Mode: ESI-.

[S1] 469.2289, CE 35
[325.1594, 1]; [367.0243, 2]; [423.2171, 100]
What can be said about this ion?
Composition C20H37O12-; not identified further. This ion alone may not settle the call. It comes off at 3137 s.

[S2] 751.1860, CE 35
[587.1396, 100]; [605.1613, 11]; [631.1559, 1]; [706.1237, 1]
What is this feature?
Composition C37H35O17-; not identified further. A better scan would help confirm this. (p = 0.92). It comes off at 3183 s.
Assigned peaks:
- 587.1396 = C28H27O14-

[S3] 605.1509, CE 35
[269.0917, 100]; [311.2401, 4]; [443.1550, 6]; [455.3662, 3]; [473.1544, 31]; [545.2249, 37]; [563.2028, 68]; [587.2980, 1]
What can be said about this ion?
Best ion formula, uncertain: C28H29O15-. A better scan would help confirm this. Much of the strong signal is not assigned to this ion. It comes off at 3107 s.

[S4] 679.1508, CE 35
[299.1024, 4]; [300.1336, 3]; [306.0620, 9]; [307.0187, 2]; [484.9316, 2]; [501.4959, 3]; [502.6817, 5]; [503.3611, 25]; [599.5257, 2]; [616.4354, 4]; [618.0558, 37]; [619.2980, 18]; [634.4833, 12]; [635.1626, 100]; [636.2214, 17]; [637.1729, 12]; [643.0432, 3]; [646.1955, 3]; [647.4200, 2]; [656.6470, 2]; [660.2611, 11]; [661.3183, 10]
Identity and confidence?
Best ion formula, uncertain: C30H31O18-. Much of the strong signal is not assigned to this ion. It comes off at 3187 s.

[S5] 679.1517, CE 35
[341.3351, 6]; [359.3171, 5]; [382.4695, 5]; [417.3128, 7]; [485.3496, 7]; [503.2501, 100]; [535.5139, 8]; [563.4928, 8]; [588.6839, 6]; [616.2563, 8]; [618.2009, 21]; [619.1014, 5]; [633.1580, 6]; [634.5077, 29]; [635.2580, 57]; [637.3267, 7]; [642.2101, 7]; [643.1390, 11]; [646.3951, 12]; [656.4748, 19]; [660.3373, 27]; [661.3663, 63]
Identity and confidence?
Best ion formula, uncertain: C30H31O18-. Much of the strong signal is not assigned to this ion. It comes off at 3140 s.

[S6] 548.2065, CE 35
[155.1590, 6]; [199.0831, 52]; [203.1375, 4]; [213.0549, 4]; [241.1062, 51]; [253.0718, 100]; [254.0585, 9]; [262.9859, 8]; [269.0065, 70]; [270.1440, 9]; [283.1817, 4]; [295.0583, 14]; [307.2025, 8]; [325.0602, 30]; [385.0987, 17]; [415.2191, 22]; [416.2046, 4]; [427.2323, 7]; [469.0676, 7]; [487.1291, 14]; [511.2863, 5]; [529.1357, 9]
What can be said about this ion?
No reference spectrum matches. Formula candidates: C26H34N3O8S- (88% of fragment height). The spectrum may be mixed. It comes off at 3103 s.

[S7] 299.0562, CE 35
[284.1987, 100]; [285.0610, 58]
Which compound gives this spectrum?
Best ion formula, uncertain: C16H11O6-. A better scan would help confirm this. Much of the strong signal is not assigned to this ion. It comes off at 3071 s.

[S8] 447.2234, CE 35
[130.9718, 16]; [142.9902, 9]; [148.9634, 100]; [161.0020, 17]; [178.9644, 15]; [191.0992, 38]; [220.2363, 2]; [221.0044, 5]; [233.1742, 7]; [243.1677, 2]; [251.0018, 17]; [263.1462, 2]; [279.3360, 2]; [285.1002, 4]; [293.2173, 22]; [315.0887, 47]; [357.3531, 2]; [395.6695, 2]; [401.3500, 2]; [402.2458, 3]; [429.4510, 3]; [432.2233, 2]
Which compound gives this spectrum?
Best ion formula, uncertain: C21H35O10-. A better scan would help confirm this. Much of the strong signal is not assigned to this ion. It comes off at 3197 s.

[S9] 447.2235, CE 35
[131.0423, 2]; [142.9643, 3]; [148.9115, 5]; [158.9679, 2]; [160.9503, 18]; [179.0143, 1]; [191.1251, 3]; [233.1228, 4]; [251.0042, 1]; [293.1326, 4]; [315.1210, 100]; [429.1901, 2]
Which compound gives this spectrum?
Best ion formula, uncertain: C21H35O10-. This ion alone may not settle the call. It comes off at 3148 s.

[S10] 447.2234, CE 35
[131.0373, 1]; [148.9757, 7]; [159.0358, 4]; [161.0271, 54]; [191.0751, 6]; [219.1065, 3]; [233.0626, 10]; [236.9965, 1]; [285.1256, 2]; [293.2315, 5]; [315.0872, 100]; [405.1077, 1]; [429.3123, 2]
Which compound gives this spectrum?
Best ion formula, uncertain: C21H35O10-. This ion alone may not settle the call. Much of the strong signal is not assigned to this ion. It comes off at 3113 s.

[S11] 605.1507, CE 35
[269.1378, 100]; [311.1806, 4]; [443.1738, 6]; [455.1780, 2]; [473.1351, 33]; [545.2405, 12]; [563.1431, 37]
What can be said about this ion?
Best ion formula, uncertain: C28H29O15-. A better scan would help confirm this. It comes off at 3139 s.

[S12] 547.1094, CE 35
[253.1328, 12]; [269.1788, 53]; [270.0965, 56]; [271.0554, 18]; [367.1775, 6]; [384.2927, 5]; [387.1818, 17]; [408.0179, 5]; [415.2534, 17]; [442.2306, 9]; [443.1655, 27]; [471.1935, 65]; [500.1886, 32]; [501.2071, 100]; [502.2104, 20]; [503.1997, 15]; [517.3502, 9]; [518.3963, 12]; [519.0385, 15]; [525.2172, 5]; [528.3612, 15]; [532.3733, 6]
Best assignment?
Best ion formula, uncertain: C25H23O14-. Much of the strong signal is not assigned to this ion. It comes off at 3135 s.

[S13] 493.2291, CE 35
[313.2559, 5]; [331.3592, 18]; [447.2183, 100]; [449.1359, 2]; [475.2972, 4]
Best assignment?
Composition C22H37O12-; not identified further. It comes off at 3146 s.

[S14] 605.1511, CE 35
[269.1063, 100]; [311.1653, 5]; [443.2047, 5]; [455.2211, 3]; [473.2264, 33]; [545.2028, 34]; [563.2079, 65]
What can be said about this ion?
Best ion formula, uncertain: C28H29O15-. A better scan would help confirm this. Much of the strong signal is not assigned to this ion. It comes off at 3071 s.

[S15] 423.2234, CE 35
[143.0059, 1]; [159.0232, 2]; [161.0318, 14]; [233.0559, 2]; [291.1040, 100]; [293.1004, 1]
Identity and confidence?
Composition C19H35O10-; not identified further. A better scan would help confirm this. Much of the strong signal is not assigned to this ion. It comes off at 3134 s.

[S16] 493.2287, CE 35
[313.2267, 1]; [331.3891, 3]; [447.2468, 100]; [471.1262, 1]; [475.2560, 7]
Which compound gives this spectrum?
Best ion formula, uncertain: C22H37O12-. A better scan would help confirm this. Much of the strong signal is not assigned to this ion. It comes off at 3111 s.

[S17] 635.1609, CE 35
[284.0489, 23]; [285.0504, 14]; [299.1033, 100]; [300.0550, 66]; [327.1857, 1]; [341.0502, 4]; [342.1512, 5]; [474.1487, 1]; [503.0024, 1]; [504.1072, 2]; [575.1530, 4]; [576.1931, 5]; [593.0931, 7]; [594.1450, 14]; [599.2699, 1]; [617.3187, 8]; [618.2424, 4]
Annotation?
Best ion formula, uncertain: C29H31O16-. A better scan would help confirm this. Much of the strong signal is not assigned to this ion. It comes off at 3190 s.

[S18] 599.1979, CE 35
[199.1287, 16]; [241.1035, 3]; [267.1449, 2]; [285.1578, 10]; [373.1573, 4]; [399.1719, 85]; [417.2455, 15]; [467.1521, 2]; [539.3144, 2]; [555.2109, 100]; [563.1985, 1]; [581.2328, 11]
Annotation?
Best ion formula, uncertain: C27H35O15-. It comes off at 3102 s.

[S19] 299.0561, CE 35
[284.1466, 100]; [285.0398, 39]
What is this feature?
Composition C16H11O6-; not identified further. Much of the strong signal is not assigned to this ion. It comes off at 3073 s.

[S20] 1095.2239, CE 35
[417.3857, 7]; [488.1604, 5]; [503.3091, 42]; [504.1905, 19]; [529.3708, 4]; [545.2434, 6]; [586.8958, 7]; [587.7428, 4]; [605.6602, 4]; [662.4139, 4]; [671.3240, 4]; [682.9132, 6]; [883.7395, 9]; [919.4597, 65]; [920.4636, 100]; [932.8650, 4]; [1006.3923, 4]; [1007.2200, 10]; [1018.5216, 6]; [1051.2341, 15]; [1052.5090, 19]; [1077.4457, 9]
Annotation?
Best ion formula, uncertain: C50H47O28-. This ion alone may not settle the call. Much of the strong signal is not assigned to this ion. It comes off at 3066 s.

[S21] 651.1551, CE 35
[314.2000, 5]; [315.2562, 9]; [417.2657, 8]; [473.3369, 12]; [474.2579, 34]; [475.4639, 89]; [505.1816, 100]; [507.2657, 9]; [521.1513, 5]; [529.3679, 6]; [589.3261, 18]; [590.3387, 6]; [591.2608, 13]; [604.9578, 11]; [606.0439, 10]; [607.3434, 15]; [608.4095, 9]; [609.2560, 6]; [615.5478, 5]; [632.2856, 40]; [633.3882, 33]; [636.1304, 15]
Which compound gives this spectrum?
Best ion formula, uncertain: C29H31O17-. This ion alone may not settle the call. Much of the strong signal is not assigned to this ion. It comes off at 3123 s.

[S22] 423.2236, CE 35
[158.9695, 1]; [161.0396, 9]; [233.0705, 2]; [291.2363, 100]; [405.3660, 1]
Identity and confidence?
Best ion formula, uncertain: C19H35O10-. A better scan would help confirm this. Much of the strong signal is not assigned to this ion. It comes off at 3196 s.

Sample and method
Listed for the study as a whole: Petroselinum crispum, blank sample
Mass spectrometer: LTQ-FT (Thermo Fisher Scientific)
Run details: tissue: shoot; treatment: greenhouse grown; cultivar: Paramount; organism: Petroselinum crispum
Project: LC-MS analysis of parsley
